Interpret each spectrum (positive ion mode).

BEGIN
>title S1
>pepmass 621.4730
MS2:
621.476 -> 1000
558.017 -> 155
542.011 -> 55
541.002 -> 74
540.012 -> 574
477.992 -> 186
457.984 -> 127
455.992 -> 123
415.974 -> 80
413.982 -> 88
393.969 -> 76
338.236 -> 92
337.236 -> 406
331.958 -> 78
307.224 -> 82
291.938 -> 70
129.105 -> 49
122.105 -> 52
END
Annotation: Best ion formula, uncertain: C35H66NaO7+. A better scan would help confirm this. Retention 8.4 min.

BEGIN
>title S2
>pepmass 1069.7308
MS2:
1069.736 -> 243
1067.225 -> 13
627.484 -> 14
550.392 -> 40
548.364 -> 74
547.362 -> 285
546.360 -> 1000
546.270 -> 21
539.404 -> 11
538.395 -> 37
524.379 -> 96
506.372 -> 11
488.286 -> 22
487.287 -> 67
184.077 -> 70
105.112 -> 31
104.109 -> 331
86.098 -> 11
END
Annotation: The ion is C52H108N2NaO14P2+. Much of the strong signal is not assigned to this ion. Retention 7.4 min.

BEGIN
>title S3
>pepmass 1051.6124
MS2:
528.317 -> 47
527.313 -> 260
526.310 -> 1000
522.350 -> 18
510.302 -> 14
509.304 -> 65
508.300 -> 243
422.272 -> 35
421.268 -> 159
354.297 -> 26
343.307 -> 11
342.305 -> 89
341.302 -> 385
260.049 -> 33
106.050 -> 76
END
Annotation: The ion is C48H97N2O18P2+. Much of the strong signal is not assigned to this ion. Retention 7.1 min.

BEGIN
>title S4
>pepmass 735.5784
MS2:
578.389 -> 41
480.092 -> 48
407.300 -> 51 = C21H43O7+
381.307 -> 106
380.286 -> 198
379.286 -> 1000
378.270 -> 121
377.273 -> 343
362.156 -> 43
340.193 -> 45
305.283 -> 68
304.265 -> 50
280.225 -> 46
211.153 -> 43
137.095 -> 46
END
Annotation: Best ion formula, uncertain: C42H80NaO8+. A better scan would help confirm this. Estimated probability 0.86. Retention 8.8 min.

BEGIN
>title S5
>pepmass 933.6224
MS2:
489.298 -> 31
467.268 -> 16
451.303 -> 13
450.304 -> 61
449.305 -> 286
449.235 -> 12
343.314 -> 26
343.286 -> 11
342.311 -> 144
341.304 -> 760 = C21H41O3+
202.064 -> 14
201.049 -> 133
185.052 -> 15
184.044 -> 82
183.042 -> 1000
159.112 -> 12
155.007 -> 37
127.013 -> 41
END
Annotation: Ion C46H95O14P2+, likely [2M+H]+ of C23H47O7P; structure open. Likely class: Glycerophospholipids. This ion alone may not settle the call. Estimated probability 0.84. Retention 8.7 min.

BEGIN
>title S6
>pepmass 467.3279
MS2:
339.279 -> 56 = C23H35N2+
327.287 -> 59
206.094 -> 36
205.102 -> 38
189.077 -> 111
188.071 -> 1000 = C11H10NO2+
183.046 -> 126 = C12H7O2+
171.059 -> 35
160.096 -> 41
159.092 -> 348 = C10H11N2+
155.011 -> 155
146.061 -> 240 = C9H8NO+
144.077 -> 44
135.121 -> 38
132.084 -> 82
130.065 -> 44 = C9H8N+
127.014 -> 35
98.988 -> 45
END
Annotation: A weak lead: FA 18:2 amide of tryptophan, C29H42N2O3, [M+H]+. Estimated probability 0.67. Retention 8.1 min.

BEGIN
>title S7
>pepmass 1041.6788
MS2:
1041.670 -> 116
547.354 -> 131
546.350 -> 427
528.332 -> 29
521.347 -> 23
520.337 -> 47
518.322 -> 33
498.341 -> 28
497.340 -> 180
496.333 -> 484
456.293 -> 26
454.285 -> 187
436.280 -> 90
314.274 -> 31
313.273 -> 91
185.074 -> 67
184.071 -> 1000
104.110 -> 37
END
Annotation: Best ion formula, uncertain: C52H101N2O14P2+. What was isolated is the M+2 isotope of that ion. Estimated probability 0.65. Retention 6.6 min.

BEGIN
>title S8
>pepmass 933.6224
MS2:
467.311 -> 24
450.316 -> 72
449.301 -> 473
379.271 -> 23
342.307 -> 102
341.306 -> 710 = C21H41O3+
339.261 -> 28
259.216 -> 30
212.105 -> 23
202.057 -> 32
201.055 -> 112 = C12H9O3+
185.053 -> 45
184.050 -> 56
183.042 -> 1000 = C5H12O5P+
155.008 -> 63
133.087 -> 29
127.079 -> 31
85.102 -> 23
END
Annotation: Best ion formula, uncertain: C46H95O14P2+. This ion alone may not settle the call. Estimated probability 0.83. Retention 8.6 min.

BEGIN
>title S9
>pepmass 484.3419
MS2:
342.310 -> 181
341.306 -> 908 = C21H41O3+
307.235 -> 48
201.052 -> 125 = C5H14O6P+
200.203 -> 46 = C12H26NO+
190.163 -> 39
184.047 -> 79
183.042 -> 1000
183.007 -> 45
172.099 -> 47 = C8H14NO3+
155.012 -> 520
153.090 -> 36
136.076 -> 69
131.090 -> 39
127.016 -> 370
98.984 -> 374 = H4O4P+
95.088 -> 64
83.087 -> 49 = C6H11+
END
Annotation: Ion C23H51NO7P+, likely [M+NH4]+ of C23H47O7P; structure open. Estimated probability 0.89. Retention 8.6 min.
Possible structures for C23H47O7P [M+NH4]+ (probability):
20% CCCCCCCCCCCCCCCCCC(=O)OCC(O)COP(=O)(O)OCC (in silico)
80% not listed

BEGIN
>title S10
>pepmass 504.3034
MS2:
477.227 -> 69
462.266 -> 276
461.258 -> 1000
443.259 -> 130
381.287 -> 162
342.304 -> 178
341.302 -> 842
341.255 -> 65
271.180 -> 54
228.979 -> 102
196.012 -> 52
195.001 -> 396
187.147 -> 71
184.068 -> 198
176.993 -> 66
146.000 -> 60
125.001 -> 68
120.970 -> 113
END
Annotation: A weak lead: LPE 18:0, C23H48NO7P, [M+Na]+. Retention 7.2 min.

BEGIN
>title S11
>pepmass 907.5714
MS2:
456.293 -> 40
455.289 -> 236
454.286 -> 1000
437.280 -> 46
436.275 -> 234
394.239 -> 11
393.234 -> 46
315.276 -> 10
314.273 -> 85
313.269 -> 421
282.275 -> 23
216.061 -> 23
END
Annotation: Likely the lipid PE O-16:0 (C21H44NO7P, [2M+H]+). This ion alone may not settle the call. Estimated probability 0.76. Retention 6.6 min.

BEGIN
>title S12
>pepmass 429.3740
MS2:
412.290 -> 35
258.976 -> 33
226.152 -> 38
205.120 -> 51 = C13H17O2+
180.111 -> 49
179.974 -> 43
177.092 -> 37
168.072 -> 37
167.100 -> 47
166.092 -> 115
165.090 -> 1000 = C10H13O2+
163.074 -> 49 = C10H11O2+
157.063 -> 39
137.095 -> 159 = C9H13O+
135.116 -> 38
132.088 -> 41
115.035 -> 36
109.104 -> 72
END
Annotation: Ion C29H49O2+, likely [M+H]+ of C29H48O2; structure open. Estimated probability 0.82. Retention 7.6 min.
Possible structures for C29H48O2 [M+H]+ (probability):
19% Cc1c(C)c2c(c(C)c1O)CCC(C)(C=CCC(C)CCCC(C)CCCC(C)C)O2
5% Cc1c(C)c2c(c(C)c1O)CCC(C)(CCCC(C)CCCC(C)CCC1CC1C)O2
4% C=C(C)C(CCC(C)CCCC(C)C)CCC1(C)CCc2c(C)c(O)c(C)c(C)c2O1
3% CCCCCCCCCCCCCC=CCC1(C)CCc2c(C)c(O)c(C)c(C)c2O1
69% not listed

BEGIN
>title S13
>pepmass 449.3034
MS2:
435.336 -> 38
392.321 -> 52
184.044 -> 34
183.042 -> 476
177.164 -> 28
172.110 -> 101
155.012 -> 1000
144.102 -> 59
130.088 -> 64
128.021 -> 30
127.016 -> 42 = C2H8O4P+
125.001 -> 27
116.996 -> 41
109.102 -> 68 = C8H13+
98.986 -> 929 = H4O4P+
95.088 -> 35
93.065 -> 31
81.071 -> 52 = C6H9+
END
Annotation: Best ion formula, uncertain: C23H46O6P+. This ion alone may not settle the call. Estimated probability 0.87. Retention 8.6 min.

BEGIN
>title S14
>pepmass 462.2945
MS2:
309.300 -> 98
308.292 -> 450 = C20H38NO+
291.282 -> 222
290.282 -> 1000 = C20H36N+
220.204 -> 79 = C15H26N+
184.073 -> 101 = C5H15NO4P+
178.155 -> 111
173.128 -> 69
155.010 -> 210 = C3H8O5P+
152.141 -> 98
136.113 -> 103 = C9H14N+
135.110 -> 69
121.102 -> 72 = C9H13+
109.097 -> 101
98.987 -> 108
95.083 -> 90
95.061 -> 103
81.072 -> 124 = C6H9+
END
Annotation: A weak lead: LPE O-18:3, C23H44NO6P, [M+H]+. A better scan would help confirm this. Estimated probability 0.67. Retention 6.6 min.

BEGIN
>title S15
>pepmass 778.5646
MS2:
546.353 -> 168 = C28H53NO7P+
524.371 -> 75 = C26H55NO7P+
487.280 -> 136
483.323 -> 122
482.333 -> 347
482.269 -> 53
465.326 -> 53
464.311 -> 118 = C23H47NO6P+
464.275 -> 84 = C22H43NO7P+
459.256 -> 47
342.310 -> 226
341.304 -> 1000 = C21H41O3+
310.300 -> 51
217.065 -> 62
216.065 -> 92
184.072 -> 751 = C5H15NO4P+
155.012 -> 74
146.960 -> 55
END
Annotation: Ion C41H81NO10P+, likely [M+H]+ of C41H80NO10P; structure open. Estimated probability 0.78. Retention 7.3 min.

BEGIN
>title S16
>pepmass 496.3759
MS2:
479.341 -> 18
341.356 -> 22
340.358 -> 41 = C22H46NO+
323.355 -> 49
322.349 -> 200 = C22H44N+
313.271 -> 38
258.111 -> 17
185.077 -> 33
184.074 -> 1000
173.022 -> 24
163.014 -> 19
137.004 -> 17
125.002 -> 65
124.015 -> 18
105.115 -> 22
104.109 -> 175
98.985 -> 19
86.098 -> 44 = C5H12N+
END
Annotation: Best ion formula, uncertain: C25H55NO6P+. Likely class: Glycerophospholipids. Estimated probability 0.65. Retention 8.2 min.
Possible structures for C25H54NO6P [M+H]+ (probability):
9% 1-O-hexadecyl-2-C-methyl-3-phosphatidylcholine, CCCCCCCCCCCCCCCCOCC(C)(O)COP(=O)([O-])OCC[N+](C)(C)C
91% not listed

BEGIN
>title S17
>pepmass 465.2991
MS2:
340.298 -> 176
339.287 -> 572 = C21H39O3+
265.257 -> 54
201.054 -> 57
188.076 -> 47
184.046 -> 99
183.040 -> 476 = C5H12O5P+
159.090 -> 67
157.013 -> 71
156.012 -> 56
155.012 -> 1000
127.016 -> 246
121.102 -> 130 = C9H13+
109.103 -> 89
98.984 -> 532 = H4O4P+
95.086 -> 91 = C7H11+
93.070 -> 65 = C7H9+
84.091 -> 47
END
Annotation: Ion C23H46O7P+, likely [M+H]+ of C23H45O7P; structure open. Estimated probability 0.91. Retention 7.7 min.
Possible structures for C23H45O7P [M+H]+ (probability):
51% CCCCCCCCC=CCCCCCCCC(=O)OCC(O)COP(=O)(O)OCC
10% CCCCCCCCC=CCCCCCCCC(=O)OCC(O)COP(=O)(OC)OC
39% not listed

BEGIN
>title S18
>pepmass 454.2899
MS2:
315.276 -> 32
314.278 -> 225
313.270 -> 1000 = C19H37O3+
283.289 -> 26
282.277 -> 161 = C18H36NO+
258.243 -> 43 = C15H32NO2+
257.245 -> 117 = C16H33O2+
239.238 -> 88 = C16H31O+
221.227 -> 19
167.143 -> 20
137.132 -> 28
131.098 -> 23
123.115 -> 42 = C9H15+
111.114 -> 23
109.101 -> 125 = C8H13+
103.075 -> 67 = C5H11O2+
96.088 -> 35
95.086 -> 150 = C7H11+
END
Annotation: Likely the lipid LPE 16:0 (C21H44NO7P, [M+H]+). Estimated probability 0.80. Retention 6.5 min.

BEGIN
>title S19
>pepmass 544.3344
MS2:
544.339 -> 97 = C28H51NO7P+ precursor
487.259 -> 41
486.257 -> 254 = C24H41NO7P+ (C4H10 lost)
485.259 -> 825
443.254 -> 53 = C23H40O6P+
441.233 -> 73
340.291 -> 100
339.283 -> 381
185.077 -> 36
184.071 -> 1000
177.157 -> 37
147.986 -> 48
146.981 -> 348
120.084 -> 35
111.120 -> 43
105.108 -> 60
104.107 -> 484 = C5H14NO+
86.096 -> 110 = C5H12N+
END
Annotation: Best ion formula, uncertain: C28H51NO7P+. A better scan would help confirm this. Estimated probability 0.72. Retention 6.9 min.

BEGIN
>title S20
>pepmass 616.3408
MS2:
532.305 -> 186 = C26H47NO8P+ (CH8O4 lost)
532.251 -> 64 = C21H43NO12P+ (C6H12 lost)
514.281 -> 110
337.271 -> 56 = C21H37O3+
314.279 -> 202
313.270 -> 1000 = C19H37O3+
294.075 -> 131
220.032 -> 70
202.176 -> 56
201.094 -> 70
189.097 -> 66
188.090 -> 464 = C8H14NO4+
170.078 -> 106
152.068 -> 102
152.040 -> 53
140.069 -> 92
122.061 -> 97 = C7H8NO+
116.070 -> 54 = C5H10NO2+
END
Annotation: Ion C27H55NO12P+, likely [M+H]+ of C27H54NO12P; structure open. A better scan would help confirm this. Estimated probability 0.77. Retention 6.4 min.
Possible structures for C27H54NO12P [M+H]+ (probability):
18% CCCCCCCCCCCCCCCC(=O)OCC(O)COP(=O)(O)OCCNCC1(O)OCC(O)C(O)C1O
8% CCCCCCCCCCCCCCCC(=O)OC(CO)COP(=O)(O)OCCNCC1(O)OCC(O)C(O)C1O
74% not listed

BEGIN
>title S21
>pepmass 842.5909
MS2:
548.367 -> 57 = C28H55NO7P+
547.360 -> 269
546.357 -> 1000 = C28H53NO7P+
546.254 -> 19
544.347 -> 15
525.376 -> 68
524.373 -> 130 = C26H55NO7P+
488.284 -> 114
487.280 -> 327 = C25H44O7P+
341.307 -> 63 = C21H41O3+
203.099 -> 15
186.083 -> 22
184.106 -> 16
184.074 -> 461
184.037 -> 17
146.981 -> 111
87.105 -> 13
86.096 -> 17
END
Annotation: Best ion formula, uncertain: C46H85NO10P+. A better scan would help confirm this. Estimated probability 0.76. Retention 7.3 min.

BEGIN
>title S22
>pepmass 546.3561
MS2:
546.364 -> 110
544.345 -> 30
488.284 -> 124
487.285 -> 442 = C23H45NaO7P+ (C3H9N lost)
363.292 -> 32
342.311 -> 124
341.307 -> 538 = C21H41O3+
285.280 -> 52 = C18H37O2+
184.074 -> 227
164.995 -> 23
146.983 -> 1000
123.121 -> 36
109.101 -> 40 = C8H13+
107.085 -> 24
104.110 -> 166
95.084 -> 77
86.098 -> 61
85.100 -> 24
END
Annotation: Likely the lipid LPC 18:0 (C26H54NO7P, [M+Na]+). Estimated probability 0.77. Retention 7.3 min.

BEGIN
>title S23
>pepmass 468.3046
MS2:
337.270 -> 23
328.289 -> 174
327.285 -> 1000 = C20H39O3+
327.222 -> 45
297.289 -> 38
296.292 -> 196 = C19H38NO+
253.248 -> 38
216.060 -> 35
198.048 -> 22
173.020 -> 47 = C3H10O6P+
155.007 -> 73
135.116 -> 25
124.015 -> 24
112.996 -> 87
109.100 -> 35
98.984 -> 94 = H4O4P+
95.085 -> 65 = C7H11+
83.084 -> 36
END
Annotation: The ion is C22H47NO7P+. A better scan would help confirm this. Estimated probability 0.92. Retention 6.9 min.

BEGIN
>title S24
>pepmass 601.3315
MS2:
378.127 -> 27
342.303 -> 268
341.302 -> 1000 = C21H41O3+
335.078 -> 48
285.275 -> 30
267.266 -> 55 = C18H35O+
261.036 -> 51
250.192 -> 29
229.160 -> 29
184.070 -> 44
175.152 -> 38
173.020 -> 106 = C3H10O6P+
165.087 -> 203
155.010 -> 295 = C3H8O5P+
123.115 -> 35
111.111 -> 32
104.108 -> 56
98.984 -> 151 = H4O4P+
END
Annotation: Likely the lipid LPI 18:0 (C27H53O12P, [M+H]+). Estimated probability 0.74. Retention 7.0 min.

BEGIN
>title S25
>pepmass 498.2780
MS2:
326.264 -> 160
315.268 -> 28
314.275 -> 286
313.268 -> 1000
239.238 -> 62 = C16H31O+
221.219 -> 26
185.134 -> 26
184.072 -> 204 = C5H15NO4P+
173.019 -> 67 = C3H10O6P+
172.986 -> 26
155.010 -> 213 = C3H8O5P+
137.134 -> 47 = C10H17+
116.079 -> 28
109.101 -> 35
104.107 -> 60 = C5H14NO+
98.984 -> 201 = H4O4P+
97.099 -> 29
88.039 -> 53 = C3H6NO2+
END
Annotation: Likely the lipid LPS 16:0 (C22H44NO9P, [M+H]+). Estimated probability 0.78. Retention 6.5 min.

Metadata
Sample origin: Mus musculus
Mass spectrometer: maXis
Method: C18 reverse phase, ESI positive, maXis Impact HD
Extract: methanol-water (7:3)
Treatment: gavage of phenylalanocholic, leucocholic and tyrosocholic acid mix
Material: jejunum
Health: healthy
Background: antibiotic treated (ampicillin, vancomycin, neomycin, metronidazole)
Title: Antibiotic Mice All Tissue
Tags: Antibiotics, Bile Acids, Mice tissue
